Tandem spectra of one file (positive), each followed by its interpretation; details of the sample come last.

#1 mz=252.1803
Tall	73.028 [C3H5O2+]
Medium	45.035; 57.070 [C4H9+]; 89.060 [C4H9O2+]; 133.086 [C6H13O3+]
Short	101.100; 135.064; 207.157
ID: [M+NH4]+ of C11H22O5; best candidate, uncertain: 2-[2-(2-butoxyethoxy)ethoxy]ethyl formate, CCCCOCCOCCOCCOC=O. Class: Carboxylic acids and derivatives. Confidence 0.52. Observed at 9.6 min.
Structure candidates for C11H22O5 [M+NH4]+, most likely first: 0.52 2-[2-(2-butoxyethoxy)ethoxy]ethyl formate, CCCCOCCOCCOCCOC=O; 0.48 something else

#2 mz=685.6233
Tall	386.343 [C26H44NO+]; 667.615 [C44H79N2O2+ loss of H2O]
Medium	384.323; 401.359; 403.369 [C26H47N2O+]; 667.575; 668.612; 685.626 [C44H81N2O3+ precursor]
Short	403.337; 632.463
ID: C44H81N2O3+; most likely C44H80N2O3 as [M+H]+. No structure assigned. Class: Fatty Acyls. Confidence 0.86. Observed at 9.6 min.
Structure candidates for C44H80N2O3 [M+H]+, most likely first: 0.23 CCCCCCCCCCCCCCCCCC(=O)NCc1cccc(CNC(=O)CCCCCCCCCCC(O)CCCCCC)c1; 0.03 CCCCCCCCCCCCCCCCCC(=O)NCc1cccc(CNC(=O)CCCCCCCCCCCCCCCCCO)c1 (in silico); 0.74 something else

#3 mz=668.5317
Tall	203.139 [C9H19N2O3+]; 449.372; 538.416; 651.502 [C36H67N4O6+ loss of NH3]
Medium	86.097 [C5H12N+]; 132.101 [C6H14NO2+]; 185.129 [C9H17N2O2+]; 316.223 [C15H30N3O4+]; 421.376; 520.407
ID: C36H70N5O6+; most likely C36H66N4O6 as [M+NH4]+. No structure assigned. Class: Peptidomimetics. Confidence 0.90. Observed at 9.6 min.

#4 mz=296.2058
Tall	73.030; 89.061 [C4H9O2+]; 251.186 [C12H27O5+ loss of CH3NO]
Medium	45.035 [C2H5O+]; 55.056; 101.096 [C6H13O+]; 133.088; 145.122 [C8H17O2+]; 149.025; 195.122 [C8H19O5+]
ID: Composition C13H30NO6+; not identified further. Confidence 0.93. Observed at 9.6 min.

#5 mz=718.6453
Tall	384.326; 665.596 [C44H77N2O2+ loss of 2 H2O + NH3]; 701.617 [C44H81N2O4+ loss of NH3]
Medium	401.353 [C26H45N2O+]; 683.609 [C44H79N2O3+ loss of H2O + NH3]
Short	131.087; 355.297; 367.303
ID: C44H84N3O4+; most likely C44H80N2O4 as [M+NH4]+. No structure assigned. Confidence 0.72. Observed at 9.6 min.
Structure candidates for C44H80N2O4 [M+NH4]+, most likely first: 0.30 CCCCCCC(O)CCCCCCCCCCC(=O)NCc1cccc(CNC(=O)CCCCCCCCCCC(O)CCCCCC)c1; 0.08 CCCCCCC(O)CCCCCCCCCCC(=O)NCc1ccc(CNC(=O)CCCCCCCCCCC(O)CCCCCC)cc1; 0.62 something else

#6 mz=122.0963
Tall	79.056 [C6H7+ loss of C2H5N]; 106.066 [C7H8N+ loss of CH4]; 122.097 [C8H12N+ precursor]
Medium	77.040; 107.074; 120.081
Short	65.042; 66.048; 80.050 [C5H6N+ loss of C3H6]; 81.070 [C6H9+ loss of C2H3N]
ID: C8H12N+; most likely C8H11N as [M+H]+. No structure assigned. Confidence 0.86. Observed at 9.6 min.
Structure candidates for C8H11N [M+H]+, most likely first: 0.10 2,4,6-Trimethylpyridine, Cc1cc(C)nc(C)c1; 0.04 3,5-Xylidine, Cc1cc(C)cc(N)c1; 0.03 2,3-Xylidine, Cc1cccc(N)c1C; 0.03 2,4-Dimethylaniline, Cc1ccc(N)c(C)c1; 0.80 something else

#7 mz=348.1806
Tall	105.070 [C8H9+]; 107.050 [C7H7O+]; 133.065 [C9H9O+]
Medium	77.043; 121.064 [C8H9O+]; 131.049 [C9H7O+]; 145.066 [C10H9O+]; 163.079; 181.085 [C10H13O3+]; 260.199 [C17H26NO+ loss of C2O4]
ID: C19H26NO5+; most likely C19H22O5 as [M+NH4]+. No structure assigned. Confidence 0.74. Observed at 9.6 min.
Structure candidates for C19H22O5 [M+NH4]+, most likely first: 0.14 OCC(O)COc1ccc(Cc2ccc(OCC3CO3)cc2)cc1; 0.06 OCC(O)COc1ccccc1Cc1ccccc1OCC1CO1; 0.05 OCC(O)COc1ccccc1Cc1ccc(OCC2CO2)cc1; 0.75 something else

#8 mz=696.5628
Tall	245.186 [C12H25N2O3+]; 678.604; 679.533 [C38H71N4O6+ loss of NH3]; 696.568 [C38H74N5O6+ precursor]
Medium	86.097 [C5H12N+]; 415.359 [C28H47O2+]; 435.354 [C21H47N4O5+]; 453.366; 566.457; 651.514
ID: C38H74N5O6+; most likely C38H70N4O6 as [M+NH4]+. No structure assigned. A better scan would help confirm this. Confidence 0.79. Observed at 9.6 min.
Structure candidates for C38H70N4O6 [M+NH4]+, most likely first: 0.07 CCCCCCCCCCCC1CC(=O)NC(CC(C)C)C(=O)NC(CC(C)C)C(=O)NC(CC(C)C)C(=O)NC(CC(C)C)C(=O)O1 (in silico); 0.03 CC(C)CCCCCCCCC1CC(=O)NC(CC(C)C)C(=O)NC(CC(C)C)C(=O)NC(CC(C)C)C(=O)NC(CC(C)C)C(=O)O1 (in silico); 0.90 something else

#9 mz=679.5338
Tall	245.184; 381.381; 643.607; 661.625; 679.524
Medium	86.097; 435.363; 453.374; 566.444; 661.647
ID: Tentative composition C38H71N4O6+. A better scan would help confirm this. Observed at 9.6 min.

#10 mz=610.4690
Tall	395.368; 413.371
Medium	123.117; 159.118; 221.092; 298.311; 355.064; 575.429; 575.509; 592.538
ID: Tentative composition C35H64NO7+. Observed at 9.6 min.

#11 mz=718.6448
Tall	384.325; 401.353 [C26H45N2O+]; 665.594 [C44H77N2O2+ loss of 2 H2O + NH3]; 701.617 [C44H81N2O4+ loss of NH3]
Medium	683.605 [C44H79N2O3+ loss of H2O + NH3]
Short	355.297; 367.299; 666.607
ID: C44H84N3O4+; most likely C44H80N2O4 as [M+NH4]+. No structure assigned. Confidence 0.72. Observed at 9.6 min.
Structure candidates for C44H80N2O4 [M+NH4]+, most likely first: 0.30 CCCCCCC(O)CCCCCCCCCCC(=O)NCc1cccc(CNC(=O)CCCCCCCCCCC(O)CCCCCC)c1; 0.08 CCCCCCC(O)CCCCCCCCCCC(=O)NCc1ccc(CNC(=O)CCCCCCCCCCC(O)CCCCCC)cc1; 0.62 something else

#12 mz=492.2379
Tall	163.075 [C10H11O2+]; 492.239 [C29H34NO6+ precursor]
Medium	105.068 [C8H9+]; 107.049 [C7H7O+]; 121.064 [C8H9O+]; 133.065 [C9H9O+]; 145.062; 159.081 [C11H11O+]; 189.091 [C12H13O2+]; 325.144 [C20H21O4+]
ID: C29H34NO6+; most likely C29H30O6 as [M+NH4]+. No structure assigned. Confidence 0.95. Observed at 9.6 min.
Structure candidates for C29H30O6 [M+NH4]+, most likely first: 0.09 c1ccc(OCC2CO2)c(Cc2cccc(Cc3ccccc3OCC3CO3)c2OCC2CO2)c1; 0.06 CC(c1ccc(OCC2CO2)cc1)(c1ccc(OCC2CO2)cc1)c1ccc(OCC2CO2)cc1; 0.04 c1cc(OCC2CO2)ccc1Cc1ccc(Cc2ccc(OCC3CO3)cc2)c(OCC2CO2)c1; 0.81 something else

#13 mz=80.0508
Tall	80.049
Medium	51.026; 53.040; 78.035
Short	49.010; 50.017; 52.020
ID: Composition C5H6N+; not identified further. Observed at 9.6 min.

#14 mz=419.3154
Tall	71.088; 149.023 [C8H5O3+]
Medium	57.071 [C4H9+]; 85.101 [C6H13+]; 127.147 [C9H19+]
Short	43.058; 46.068; 167.032; 173.089; 293.169
ID: [M+H]+ of C26H42O4; probably Diisononyl phthalate, CC(C)CCCCCCOC(=O)c1ccccc1C(=O)OCCCCCCC(C)C or a near isomer. Class: Benzene and substituted derivatives. Confidence 0.74. Observed at 9.6 min.
Structure candidates for C26H42O4 [M+H]+, most likely first: 0.74 Diisononyl phthalate, CC(C)CCCCCCOC(=O)c1ccccc1C(=O)OCCCCCCC(C)C; 0.08 Bis(3,5,5-trimethylhexyl) phthalate, CC(CCOC(=O)c1ccccc1C(=O)OCCC(C)CC(C)(C)C)CC(C)(C)C; 0.18 something else

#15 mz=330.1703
Tall	91.056; 105.070 [C8H9+]; 107.049 [C7H7O+]; 121.064 [C8H9O+]; 133.066 [C9H9O+]; 163.075 [C10H11O2+]; 189.090 [C12H13O2+]
Medium	131.048 [C9H7O+]; 145.064 [C10H9O+]; 194.064
ID: Tentatively c1cc(OCC2CO2)ccc1Cc1ccc(OCC2CO2)cc1 or a related isomer (C19H20O4, [M+NH4]+). Class: Benzene and substituted derivatives. Confidence 0.56. Observed at 9.6 min.
Structure candidates for C19H20O4 [M+NH4]+, most likely first: 0.30 c1cc(OCC2CO2)ccc1Cc1ccc(OCC2CO2)cc1; 0.12 c1ccc(OCC2CO2)c(Cc2ccccc2OCC2CO2)c1; 0.07 c1ccc(OCC2CO2)c(Cc2ccc(OCC3CO3)cc2)c1; 0.51 something else

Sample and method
Source given for the study: unidentified soil organisms
Mass spectrometer: TripleTOF 5600
Method: positive mode, TripleTOF 5600
Material: soil
Data set: Nitrogen deposition soil samples
Keywords: untargeted soil metabolomics
